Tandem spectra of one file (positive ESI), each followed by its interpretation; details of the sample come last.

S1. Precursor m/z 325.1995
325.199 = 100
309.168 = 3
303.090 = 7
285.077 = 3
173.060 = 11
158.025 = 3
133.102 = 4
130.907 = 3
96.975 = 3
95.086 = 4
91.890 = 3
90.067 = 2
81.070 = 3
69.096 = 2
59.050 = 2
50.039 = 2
The ion is C16H30NaO5+. Another ion of the same compound would help confirm this. Elutes at 3.9 min.

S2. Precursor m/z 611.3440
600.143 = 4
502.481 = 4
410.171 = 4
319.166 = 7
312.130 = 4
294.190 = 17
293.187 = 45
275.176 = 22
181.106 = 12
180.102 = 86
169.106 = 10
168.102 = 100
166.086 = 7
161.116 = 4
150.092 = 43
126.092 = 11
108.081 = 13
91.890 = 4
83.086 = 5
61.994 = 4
Likely formula C33H46N4O7 ([M+H]+, ion C33H47N4O7+). Elutes at 3.9 min.
Peaks:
- 410.171: C22H24N3O5+
- 319.166: C17H23N2O4+
- 293.187: C16H25N2O3+
- 275.176: C16H23N2O2+
- 180.102: C10H14NO2+
- 168.102: C9H14NO2+
- 166.086: C9H12NO2+
- 150.092: C9H12NO+
- 126.092: C7H12NO+
- 108.081: C7H10N+
- 83.086: C6H11+

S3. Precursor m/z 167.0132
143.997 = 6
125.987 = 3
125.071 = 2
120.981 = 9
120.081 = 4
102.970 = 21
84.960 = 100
Likely inorganic or metal-containing ion. Elutes at 3.9 min.

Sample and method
Organism: Homo sapiens
MS platform: Q Exactive
Preparation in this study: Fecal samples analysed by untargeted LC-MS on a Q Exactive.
Clinical group: inflammatory bowel disease
Material: feces
Data set: IBD Stool Samples Metabolomics
